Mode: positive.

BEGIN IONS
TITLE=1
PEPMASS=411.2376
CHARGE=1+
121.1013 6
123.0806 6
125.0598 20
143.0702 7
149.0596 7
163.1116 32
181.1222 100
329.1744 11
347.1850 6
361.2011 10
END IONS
Ion C22H35O7+, likely [M+H]+ of C22H34O7; structure open. RT 9.1 min.
Peak assignments: 361.2011: C21H29O5+ (CH6O2 lost) | 347.1850: C20H27O5+ (C2H8O2 lost) | 329.1744: C20H25O4+ (C2H10O3 lost) | 181.1222: C11H17O2+ | 163.1116: C11H15O+ | 149.0596: C9H9O2+ | 143.0702: C7H11O3+ | 125.0598: C7H9O2+ | 123.0806: C8H11O+

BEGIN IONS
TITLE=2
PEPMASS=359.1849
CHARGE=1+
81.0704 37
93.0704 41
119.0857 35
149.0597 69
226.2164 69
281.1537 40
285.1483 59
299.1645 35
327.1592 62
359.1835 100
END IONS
Ion formula C21H27O5+; adduct and structure open. RT 9.2 min.
Peak assignments: 359.1835: C21H27O5+ precursor | 327.1592: C20H23O4+ (CH4O lost) | 299.1645: C19H23O3+ (C2H4O2 lost) | 285.1483: C18H21O3+ (C3H6O2 lost) | 281.1537: C19H21O2+ (C2H6O3 lost) | 149.0597: C9H9O2+ | 119.0857: C9H11+ | 93.0704: C7H9+ | 81.0704: C6H9+

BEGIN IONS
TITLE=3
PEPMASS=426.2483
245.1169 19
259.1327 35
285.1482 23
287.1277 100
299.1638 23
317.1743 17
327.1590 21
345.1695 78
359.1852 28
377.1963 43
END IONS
Ion C22H36NO7+, likely [M+NH4]+ of C22H32O7; structure open. RT 9.3 min.
Peak assignments: 377.1963: C21H29O6+ (CH7NO lost) | 359.1852: C21H27O5+ (CH9NO2 lost) | 345.1695: C20H25O5+ (C2H11NO2 lost) | 327.1590: C20H23O4+ (C2H13NO3 lost) | 317.1743: C19H25O4+ | 299.1638: C19H23O3+

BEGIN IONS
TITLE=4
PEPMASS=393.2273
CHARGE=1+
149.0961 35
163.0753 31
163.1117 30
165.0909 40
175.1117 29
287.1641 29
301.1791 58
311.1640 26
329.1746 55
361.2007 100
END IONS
Ion C22H33O6+, likely [M+H]+ of C22H32O6; structure open. RT 9.5 min.
Peak assignments: 361.2007: C21H29O5+ (CH4O lost) | 329.1746: C20H25O4+ (C2H8O2 lost) | 311.1640: C20H23O3+ (C2H10O3 lost) | 301.1791: C19H25O3+ (C3H8O3 lost) | 287.1641: C18H23O3+ | 175.1117: C12H15O+ | 165.0909: C10H13O2+ | 163.1117: C11H15O+ | 163.0753: C10H11O2+ | 149.0961: C10H13O+

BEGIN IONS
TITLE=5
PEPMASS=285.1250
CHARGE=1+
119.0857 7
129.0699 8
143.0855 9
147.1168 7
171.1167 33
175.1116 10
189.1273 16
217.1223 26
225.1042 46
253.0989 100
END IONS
Ion formula probably C15H22ClO3+. RT 9.6 min.
Peak assignments: 253.0989: C14H18ClO2+ (CH4O lost) | 225.1042: C13H18ClO+ (C2H4O2 lost) | 217.1223: C14H17O2+ (CH5ClO lost) | 189.1273: C13H17O+ (C2H5ClO2 lost) | 175.1116: C12H15O+ | 171.1167: C13H15+ | 147.1168: C11H15+ | 143.0855: C11H11+ | 129.0699: C10H9+ | 119.0857: C9H11+

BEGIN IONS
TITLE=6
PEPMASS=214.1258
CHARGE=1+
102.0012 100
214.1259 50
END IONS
[M+H]+ of C11H19NOS, probably Octhilinone, CCCCCCCCn1sccc1=O. A better scan would help confirm this. RT 9.6 min.
Peak assignments: 214.1259: C11H20NOS+ precursor | 102.0012: C3H4NOS+
Possible structures for C11H19NOS [M+H]+ (probability): Octhilinone, CCCCCCCCn1sccc1=O (88%) | not listed (12%)

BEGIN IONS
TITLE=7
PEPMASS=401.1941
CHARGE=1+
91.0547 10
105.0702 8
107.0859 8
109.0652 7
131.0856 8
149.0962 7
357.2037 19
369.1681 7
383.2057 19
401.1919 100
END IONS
Ion C21H30NaO6+, likely [M+Na]+ of C21H30O6; structure open. RT 9.6 min.
Peak assignments: 401.1919: C21H30NaO6+ precursor | 369.1681: C20H26NaO5+ (CH4O lost) | 357.2037: C20H30NaO4+ (CO2 lost) | 149.0962: C10H13O+ | 109.0652: C7H9O+ | 107.0859: C8H11+ | 105.0702: C8H9+ | 91.0547: C7H7+

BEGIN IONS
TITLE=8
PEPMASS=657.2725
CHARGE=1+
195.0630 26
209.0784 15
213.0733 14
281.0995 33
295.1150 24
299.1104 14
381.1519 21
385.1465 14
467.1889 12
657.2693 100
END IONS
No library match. Ranked ion formulas (unconfirmed): C29H46NaO15+ (score 0.14, explains 96%). RT 9.6 min.

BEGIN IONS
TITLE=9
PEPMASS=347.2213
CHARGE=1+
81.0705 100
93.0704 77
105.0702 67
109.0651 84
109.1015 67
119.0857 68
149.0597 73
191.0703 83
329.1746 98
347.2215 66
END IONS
Ion C21H31O4+, likely [M+H]+ of C21H30O4; structure open. RT 9.6 min.
Peak assignments: 347.2215: C21H31O4+ precursor | 191.0703: C11H11O3+ | 149.0597: C9H9O2+ | 119.0857: C9H11+ | 109.1015: C8H13+ | 109.0651: C7H9O+ | 105.0702: C8H9+ | 93.0704: C7H9+ | 81.0705: C6H9+

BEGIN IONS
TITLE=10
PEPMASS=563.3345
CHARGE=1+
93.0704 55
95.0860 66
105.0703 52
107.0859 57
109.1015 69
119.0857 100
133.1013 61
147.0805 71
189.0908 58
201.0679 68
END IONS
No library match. Ranked ion formulas (unconfirmed): C28H52O9P+ (score 0.15, explains 95%). Fragments with one fitting formula: 119.0857 C9H11+, 109.1015 C8H13+, 107.0859 C8H11+, 105.0703 C8H9+, 95.0860 C7H11+, 93.0704 C7H9+. RT 9.7 min.

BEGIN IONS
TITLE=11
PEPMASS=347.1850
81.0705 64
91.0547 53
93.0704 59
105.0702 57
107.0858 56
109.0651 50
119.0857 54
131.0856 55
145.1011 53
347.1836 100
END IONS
Ion formula C20H27O5+; adduct and structure open. A better scan would help confirm this. RT 9.8 min.
Peak assignments: 347.1836: C20H27O5+ precursor | 119.0857: C9H11+ | 109.0651: C7H9O+ | 107.0858: C8H11+ | 105.0702: C8H9+ | 93.0704: C7H9+ | 91.0547: C7H7+ | 81.0705: C6H9+

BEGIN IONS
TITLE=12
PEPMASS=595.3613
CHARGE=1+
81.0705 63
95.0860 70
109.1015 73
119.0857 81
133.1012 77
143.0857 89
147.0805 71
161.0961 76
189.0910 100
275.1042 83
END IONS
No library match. Formula: undetermined. Fragments with one fitting formula: 143.0857 C11H11+, 119.0857 C9H11+, 109.1015 C8H13+, 95.0860 C7H11+. RT 9.8 min.

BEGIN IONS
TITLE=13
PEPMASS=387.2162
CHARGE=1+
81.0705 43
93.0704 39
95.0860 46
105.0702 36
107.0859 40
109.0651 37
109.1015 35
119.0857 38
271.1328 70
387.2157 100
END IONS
Ion formula probably C23H31O5+. This ion alone may not settle the call. RT 9.8 min.
Peak assignments: 387.2157: C23H31O5+ precursor | 271.1328: C17H19O3+ | 119.0857: C9H11+ | 109.1015: C8H13+ | 109.0651: C7H9O+ | 107.0859: C8H11+ | 105.0702: C8H9+ | 95.0860: C7H11+ | 93.0704: C7H9+ | 81.0705: C6H9+

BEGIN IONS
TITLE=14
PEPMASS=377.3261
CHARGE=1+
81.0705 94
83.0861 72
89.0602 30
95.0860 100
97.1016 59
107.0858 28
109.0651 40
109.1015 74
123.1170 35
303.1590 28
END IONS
Ion C21H45O5+, likely [M+H]+ of C21H44O5; structure open. RT 9.9 min.
Peak assignments: 123.1170: C9H15+ | 109.1015: C8H13+ | 109.0651: C7H9O+ | 107.0858: C8H11+ | 97.1016: C7H13+ | 95.0860: C7H11+ | 83.0861: C6H11+ | 81.0705: C6H9+

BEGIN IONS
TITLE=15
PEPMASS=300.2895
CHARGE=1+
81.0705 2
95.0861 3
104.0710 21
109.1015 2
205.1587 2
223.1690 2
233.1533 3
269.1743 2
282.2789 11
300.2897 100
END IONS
Ion C18H38NO2+, likely [M+H]+ of C18H37NO2; structure open. RT 9.9 min.
Peak assignments: 300.2897: C18H38NO2+ precursor | 282.2789: C18H36NO+ (H2O lost) | 109.1015: C8H13+ | 104.0710: C4H10NO2+ | 95.0861: C7H11+ | 81.0705: C6H9+

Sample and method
Source given for the study: environmental samples
MS platform: Q Exactive
This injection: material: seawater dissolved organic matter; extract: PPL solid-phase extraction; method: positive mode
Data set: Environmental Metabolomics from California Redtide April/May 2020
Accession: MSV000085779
